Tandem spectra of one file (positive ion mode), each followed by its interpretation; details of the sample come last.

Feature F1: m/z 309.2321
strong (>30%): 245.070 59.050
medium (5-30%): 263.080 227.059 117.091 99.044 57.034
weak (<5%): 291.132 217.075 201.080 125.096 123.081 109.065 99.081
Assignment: Low-mass fragments fit 59.050 C3H7O+, 57.034 C3H5O+. No formula scored well. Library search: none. Retention time: 2.8 min.

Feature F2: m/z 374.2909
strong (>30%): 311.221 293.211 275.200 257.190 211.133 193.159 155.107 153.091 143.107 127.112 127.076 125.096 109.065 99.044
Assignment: Best ion formula, uncertain: C20H40NO5+. This spectrum alone may not be enough to confirm it. Confidence 0.51. Retention time: 2.9 min.
Peak formulas, by exact mass: 99.044 = C5H7O2+; 109.065 = C7H9O+; 127.076 = C7H11O2+; 127.112 = C8H15O+; 143.107 = C8H15O2+; 153.091 = C9H13O2+; 155.107 = C9H15O2+; 193.159 = C13H21O+ (C7H19NO4 lost); 257.190 = C18H25O+ (C2H15NO4 lost); 275.200 = C18H27O2+ (C2H13NO3 lost); 293.211 = C18H29O3+ (C2H11NO2 lost); 311.221 = C18H31O4+ (C2H9NO lost)

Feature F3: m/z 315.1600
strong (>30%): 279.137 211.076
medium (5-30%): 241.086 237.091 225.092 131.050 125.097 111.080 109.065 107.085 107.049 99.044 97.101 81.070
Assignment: C19H23O4+; most likely C19H22O4 as [M+H]+. No structure assigned. Confidence 0.85. Retention time: 3.1 min.
Candidates for C19H22O4 [M+H]+, with the chance of each: Oc1ccc2cc1Oc1ccc(cc1)CCC(O)CC(O)CC2 15%; Oc1ccc2cc1Oc1ccc(cc1)CCCCC(O)C(O)C2 (in silico) 5%; something else 80%
Peak formulas, by exact mass: 81.070 = C6H9+; 97.101 = C7H13+; 99.044 = C5H7O2+; 107.049 = C7H7O+; 107.085 = C8H11+; 109.065 = C7H9O+; 111.080 = C7H11O+; 131.050 = C9H7O+ (C10H16O3 lost); 211.076 = C14H11O2+ (C5H12O2 lost); 225.092 = C15H13O2+ (C4H10O2 lost); 237.091 = C16H13O2+ (C3H10O2 lost); 241.086 = C15H13O3+ (C4H10O lost); 279.137 = C19H19O2+ (2 H2O lost)

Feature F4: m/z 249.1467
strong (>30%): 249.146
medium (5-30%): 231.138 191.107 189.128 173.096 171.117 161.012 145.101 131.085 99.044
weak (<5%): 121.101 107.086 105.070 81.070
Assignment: C13H22NaO3+; most likely C13H22O3 as [M+Na]+. No structure assigned. This ion alone may not settle the call. Confidence 0.84. Retention time: 3.0 min.
Peak formulas, by exact mass: 81.070 = C6H9+ (C7H13NaO3 lost); 99.044 = C5H7O2+ (C8H15NaO lost); 105.070 = C8H9+ (C5H13NaO3 lost); 107.086 = C8H11+ (C5H11NaO3 lost); 131.085 = C10H11+ (C3H11NaO3 lost); 145.101 = C11H13+ (C2H9NaO3 lost); 171.117 = C13H15+ (H7NaO3 lost); 189.128 = C13H17O+ (H5NaO2 lost); 249.146 = precursor

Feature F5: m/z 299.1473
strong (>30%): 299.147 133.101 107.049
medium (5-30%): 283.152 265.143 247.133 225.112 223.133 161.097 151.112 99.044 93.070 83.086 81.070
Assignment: Low-mass fragments fit 151.112 C10H15O+, 93.070 C7H9+, 83.086 C6H11+, 81.070 C6H9+. Ranked ion formulas (unconfirmed): C15H23O6+, score 0.24. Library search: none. Retention time: 3.0 min.

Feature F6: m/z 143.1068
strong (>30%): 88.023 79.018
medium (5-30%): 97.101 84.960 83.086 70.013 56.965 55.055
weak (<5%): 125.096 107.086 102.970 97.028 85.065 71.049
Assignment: C8H15O2+; most likely C8H14O2 as [M+H]+. No structure assigned. Much of the strong signal is not assigned to this ion. Retention time: 3.0 min.

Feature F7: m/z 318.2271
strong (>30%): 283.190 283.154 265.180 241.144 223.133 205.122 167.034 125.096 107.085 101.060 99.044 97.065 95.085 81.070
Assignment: Best ion formula, uncertain: C16H32NO5+. Confidence 0.78. Retention time: 3.0 min.
Peak formulas, by exact mass: 81.070 = C6H9+; 95.085 = C7H11+; 97.065 = C6H9O+; 99.044 = C5H7O2+; 101.060 = C5H9O2+; 107.085 = C8H11+; 205.122 = C13H17O2+ (C3H15NO3 lost); 223.133 = C13H19O3+ (C3H13NO2 lost); 241.144 = C13H21O4+ (C3H11NO lost); 265.180 = C16H25O3+ (2 H2O + NH3 lost); 283.190 = C16H27O4+ (H2O + NH3 lost)

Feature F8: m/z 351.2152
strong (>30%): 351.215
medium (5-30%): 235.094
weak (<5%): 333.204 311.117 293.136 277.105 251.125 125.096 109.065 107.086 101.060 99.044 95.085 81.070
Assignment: Best ion formula, uncertain: C18H32NaO5+. Confidence 0.61. Retention time: 3.1 min.
Peak formulas, by exact mass: 81.070 = C6H9+; 95.085 = C7H11+; 99.044 = C5H7O2+; 101.060 = C5H9O2+; 107.086 = C8H11+; 109.065 = C7H9O+; 235.094 = C11H16NaO4+ (C7H16O lost); 251.125 = C12H20NaO4+ (C6H12O lost); 293.136 = C14H22NaO5+ (C4H10 lost); 333.204 = C18H30NaO4+ (H2O lost); 351.215 = precursor

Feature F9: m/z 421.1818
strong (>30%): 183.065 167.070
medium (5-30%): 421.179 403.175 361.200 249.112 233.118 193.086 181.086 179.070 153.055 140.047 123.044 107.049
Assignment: Low-mass fragments fit 107.049 C7H7O+. Ranked ion formulas (unconfirmed): C20H30NaO8+, score 0.08. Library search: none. Retention time: 2.9 min.

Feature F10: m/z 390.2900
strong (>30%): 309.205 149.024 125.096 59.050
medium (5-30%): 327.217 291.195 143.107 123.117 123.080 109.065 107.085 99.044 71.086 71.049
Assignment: Low-mass fragments fit 123.117 C9H15+, 109.065 C7H9O+, 107.085 C8H11+, 99.044 C5H7O2+, 71.086 C5H11+, 71.049 C4H7O+, 59.050 C3H7O+. No formula scored well. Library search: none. Retention time: 3.0 min.

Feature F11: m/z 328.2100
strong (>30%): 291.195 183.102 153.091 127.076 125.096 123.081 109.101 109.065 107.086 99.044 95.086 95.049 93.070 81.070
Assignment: Best ion formula, uncertain: C17H30NO5+. A better scan would help confirm this. Confidence 0.66. Retention time: 3.1 min.
Peak formulas, by exact mass: 81.070 = C6H9+; 93.070 = C7H9+; 95.049 = C6H7O+; 95.086 = C7H11+; 99.044 = C5H7O2+; 107.086 = C8H11+; 109.065 = C7H9O+; 109.101 = C8H13+; 123.081 = C8H11O+; 127.076 = C7H11O2+; 153.091 = C9H13O2+ (C8H17NO3 lost); 183.102 = C10H15O3+ (C7H15NO2 lost)

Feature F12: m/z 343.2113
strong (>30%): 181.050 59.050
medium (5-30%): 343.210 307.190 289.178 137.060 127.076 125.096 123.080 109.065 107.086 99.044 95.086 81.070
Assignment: C18H31O6+; most likely C18H30O6 as [M+H]+. No structure assigned. Confidence 0.80. Retention time: 3.1 min.
Peak formulas, by exact mass: 59.050 = C3H7O+; 81.070 = C6H9+; 95.086 = C7H11+; 99.044 = C5H7O2+; 107.086 = C8H11+; 109.065 = C7H9O+; 123.080 = C8H11O+; 127.076 = C7H11O2+; 137.060 = C8H9O2+; 181.050 = C9H9O4+ (C9H22O2 lost); 289.178 = C18H25O3+ (3 H2O lost); 307.190 = C18H27O4+ (2 H2O lost); 343.210 = precursor

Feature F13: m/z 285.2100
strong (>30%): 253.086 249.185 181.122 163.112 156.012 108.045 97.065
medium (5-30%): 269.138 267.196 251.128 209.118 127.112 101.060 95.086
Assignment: Low-mass fragments fit 95.086 C7H11+. No formula scored well. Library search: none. Retention time: 2.9 min.

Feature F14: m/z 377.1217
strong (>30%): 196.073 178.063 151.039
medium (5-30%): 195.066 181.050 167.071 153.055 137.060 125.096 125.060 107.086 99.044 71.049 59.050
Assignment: C19H21O8+; most likely C19H20O8 as [M+H]+. No structure assigned. Confidence 0.82. Retention time: 3.1 min.
Peak formulas, by exact mass: 59.050 = C3H7O+; 71.049 = C4H7O+; 99.044 = C5H7O2+; 107.086 = C8H11+; 125.060 = C7H9O2+; 137.060 = C8H9O2+; 151.039 = C8H7O3+; 153.055 = C8H9O3+; 167.071 = C9H11O3+; 178.063 = C10H10O3+•; 181.050 = C9H9O4+ (C10H12O4 lost); 195.066 = C10H11O4+ (C9H10O4 lost); 196.073 = C10H12O4+•

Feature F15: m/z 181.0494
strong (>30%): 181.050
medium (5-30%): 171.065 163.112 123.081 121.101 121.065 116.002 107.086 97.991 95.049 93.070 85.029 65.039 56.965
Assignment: The ion is C9H9O4+. Retention time: 2.9 min.

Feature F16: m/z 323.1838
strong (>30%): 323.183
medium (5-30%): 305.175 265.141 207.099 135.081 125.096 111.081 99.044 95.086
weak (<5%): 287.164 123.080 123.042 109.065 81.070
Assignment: Losses from the precursor: H2O to 305.175, 2 H2O to 287.164. Low-mass fragments fit 135.081 C9H11O+, 109.065 C7H9O+, 95.086 C7H11+, 81.070 C6H9+. No formula scored well. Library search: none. Retention time: 2.9 min.

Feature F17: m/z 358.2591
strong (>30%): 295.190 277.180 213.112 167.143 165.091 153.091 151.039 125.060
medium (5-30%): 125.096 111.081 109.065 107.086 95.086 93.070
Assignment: C19H36NO5+; most likely C19H32O5 as [M+NH4]+. No structure assigned. Confidence 0.74. Retention time: 3.0 min.
Peak formulas, by exact mass: 93.070 = C7H9+; 95.086 = C7H11+; 107.086 = C8H11+; 109.065 = C7H9O+; 111.081 = C7H11O+; 125.060 = C7H9O2+; 151.039 = C8H7O3+; 153.091 = C9H13O2+; 165.091 = C10H13O2+ (C9H23NO3 lost); 167.143 = C11H19O+ (C8H17NO4 lost); 213.112 = C11H17O4+ (C8H19NO lost); 277.180 = C17H25O3+ (C2H11NO2 lost); 295.190 = C17H27O4+ (C2H9NO lost)

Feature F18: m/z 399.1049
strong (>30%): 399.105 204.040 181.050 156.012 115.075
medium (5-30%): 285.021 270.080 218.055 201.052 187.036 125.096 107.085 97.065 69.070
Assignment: Best ion formula, uncertain: C19H20NaO8+. Confidence 0.83. Retention time: 3.1 min.
Peak formulas, by exact mass: 69.070 = C5H9+; 97.065 = C6H9O+; 107.085 = C8H11+; 115.075 = C6H11O2+; 181.050 = C9H9O4+; 187.036 = C9H8NaO3+; 201.052 = C10H10NaO3+ (C9H10O5 lost); 204.040 = C9H9NaO4+•; 218.055 = C10H11NaO4+•; 399.105 = precursor

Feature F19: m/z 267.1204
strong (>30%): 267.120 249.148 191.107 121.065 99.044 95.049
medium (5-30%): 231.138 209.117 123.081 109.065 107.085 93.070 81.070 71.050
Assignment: Low-mass fragments fit 107.085 C8H11+, 93.070 C7H9+, 81.070 C6H9+, 71.050 C4H7O+. No formula scored well. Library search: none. Retention time: 3.1 min.

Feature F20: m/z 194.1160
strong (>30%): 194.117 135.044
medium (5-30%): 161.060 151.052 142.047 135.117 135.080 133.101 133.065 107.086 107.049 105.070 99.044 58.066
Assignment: Low-mass fragments fit 135.117 C10H15+, 107.086 C8H11+, 107.049 C7H7O+, 105.070 C8H9+, 99.044 C5H7O2+, 58.066 C3H8N+. No formula scored well. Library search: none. Retention time: 2.8 min.

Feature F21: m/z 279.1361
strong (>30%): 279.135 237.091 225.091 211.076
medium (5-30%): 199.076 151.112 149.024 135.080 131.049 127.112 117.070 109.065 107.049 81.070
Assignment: Low-mass fragments fit 117.070 C9H9+, 81.070 C6H9+. Ranked ion formulas (unconfirmed): C11H23N2O4S+, score 0.12. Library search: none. Retention time: 3.1 min.

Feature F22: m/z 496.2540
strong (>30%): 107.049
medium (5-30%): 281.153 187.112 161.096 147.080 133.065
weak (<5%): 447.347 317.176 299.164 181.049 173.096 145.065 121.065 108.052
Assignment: Tentatively OCC1OC(OC(CCc2ccc(O)cc2)CC(O)CCc2ccc(O)cc2)C(O)C(O)C1O or a related isomer (C25H34O9, [M+NH4]+). Confidence 0.52. Retention time: 2.8 min.
Candidates for C25H34O9 [M+NH4]+, with the chance of each: OCC1OC(OC(CCc2ccc(O)cc2)CC(O)CCc2ccc(O)cc2)C(O)C(O)C1O 52%; OCC1OC(OC(CCc2ccc(O)cc2)C(O)CCCc2ccc(O)cc2)C(O)C(O)C1O 6%; something else 42%
Peak formulas, by exact mass: 107.049 = C7H7O+; 133.065 = C9H9O+; 147.080 = C10H11O+; 161.096 = C11H13O+; 187.112 = C13H15O+

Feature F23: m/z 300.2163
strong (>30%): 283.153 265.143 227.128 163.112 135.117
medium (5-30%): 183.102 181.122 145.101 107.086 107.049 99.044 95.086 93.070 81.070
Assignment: Best ion formula, uncertain: C16H30NO4+. A better scan would help confirm this. Confidence 0.88. Retention time: 3.1 min.
Peak formulas, by exact mass: 81.070 = C6H9+; 93.070 = C7H9+; 95.086 = C7H11+; 99.044 = C5H7O2+; 107.049 = C7H7O+ (C9H23NO3 lost); 107.086 = C8H11+ (C8H19NO4 lost); 135.117 = C10H15+ (C6H15NO4 lost); 145.101 = C11H13+ (C5H17NO4 lost); 163.112 = C11H15O+ (C5H15NO3 lost); 181.122 = C11H17O2+ (C5H13NO2 lost); 183.102 = C10H15O3+ (C6H15NO lost); 227.128 = C12H19O4+ (C4H11N lost)

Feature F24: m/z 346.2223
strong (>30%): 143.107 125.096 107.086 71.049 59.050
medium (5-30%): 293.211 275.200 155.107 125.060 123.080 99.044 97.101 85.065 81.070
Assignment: C17H32NO6+; most likely C17H28O6 as [M+NH4]+. No structure assigned. Confidence 0.85. Retention time: 3.0 min.
Peak formulas, by exact mass: 59.050 = C3H7O+; 71.049 = C4H7O+; 81.070 = C6H9+; 85.065 = C5H9O+; 97.101 = C7H13+; 99.044 = C5H7O2+; 107.086 = C8H11+; 123.080 = C8H11O+; 125.060 = C7H9O2+; 143.107 = C8H15O2+; 155.107 = C9H15O2+ (C8H17NO4 lost)

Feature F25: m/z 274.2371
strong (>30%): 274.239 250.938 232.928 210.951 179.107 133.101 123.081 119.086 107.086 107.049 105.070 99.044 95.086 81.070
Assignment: Best ion formula, uncertain: C15H32NO3+. This ion alone may not settle the call. Confidence 0.75. Retention time: 2.9 min.
Peak formulas, by exact mass: 81.070 = C6H9+ (C9H23NO3 lost); 95.086 = C7H11+ (C8H21NO3 lost); 99.044 = C5H7O2+ (C10H25NO lost); 105.070 = C8H9+ (C7H23NO3 lost); 107.049 = C7H7O+ (C8H25NO2 lost); 107.086 = C8H11+ (C7H21NO3 lost); 119.086 = C9H11+ (C6H21NO3 lost); 123.081 = C8H11O+ (C7H21NO2 lost); 274.239 = precursor

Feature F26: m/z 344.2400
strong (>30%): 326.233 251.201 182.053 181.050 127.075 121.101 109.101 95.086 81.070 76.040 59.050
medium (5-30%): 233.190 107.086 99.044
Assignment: Low-mass fragments fit 109.101 C8H13+, 107.086 C8H11+, 95.086 C7H11+, 81.070 C6H9+, 76.040 C2H6NO2+, 59.050 C3H7O+. No formula scored well. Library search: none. Retention time: 2.8 min.

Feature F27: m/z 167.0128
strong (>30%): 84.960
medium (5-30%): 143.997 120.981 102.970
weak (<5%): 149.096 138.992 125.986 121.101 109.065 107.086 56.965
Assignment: Reads as inorganic or metal-containing ion. Confidence 0.80. Retention time: 3.0 min.

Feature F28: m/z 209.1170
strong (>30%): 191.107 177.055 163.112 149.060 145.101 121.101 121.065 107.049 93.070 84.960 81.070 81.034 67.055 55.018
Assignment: The ion is C12H17O3+. Confidence 0.99. Retention time: 2.8 min.
Peak formulas, by exact mass: 55.018 = C3H3O+ (C9H14O2 lost); 67.055 = C5H7+ (C7H10O3 lost); 81.034 = C5H5O+ (C7H12O2 lost); 81.070 = C6H9+ (C6H8O3 lost); 93.070 = C7H9+ (C5H8O3 lost); 107.049 = C7H7O+ (C5H10O2 lost); 121.065 = C8H9O+ (C4H8O2 lost); 145.101 = C11H13+ (CH2O2 + H2O lost); 149.060 = C9H9O2+ (C3H8O lost); 163.112 = C11H15O+ (CH2O2 lost); 191.107 = C12H15O2+ (H2O lost)

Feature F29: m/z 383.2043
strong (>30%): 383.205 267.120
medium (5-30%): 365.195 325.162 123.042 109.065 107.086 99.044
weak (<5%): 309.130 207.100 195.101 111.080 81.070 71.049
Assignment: C18H32NaO7+; most likely C18H32O7 as [M+Na]+. No structure assigned. Confidence 0.78. Retention time: 3.1 min.
Peak formulas, by exact mass: 71.049 = C4H7O+; 81.070 = C6H9+; 99.044 = C5H7O2+; 107.086 = C8H11+; 109.065 = C7H9O+; 111.080 = C7H11O+; 123.042 = C5H8NaO2+; 195.101 = C11H15O3+ (C7H17NaO4 lost); 207.100 = C10H16NaO3+ (C8H16O4 lost); 267.120 = C12H20NaO5+ (C6H12O2 lost); 309.130 = C14H22NaO6+ (C4H10O lost); 325.162 = C15H26NaO6+ (C3H6O lost); 365.195 = C18H30NaO6+ (H2O lost); 383.205 = precursor

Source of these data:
Sample origin: Homo sapiens
Mass spectrometer: Q Exactive
Sample metadata: material: nasal cavity; clinical group: healthy; method: C18 positive ESI, Q Exactive; extract: ethanol-water (9:1)
Data set: Amerindians UrbanizationGradient
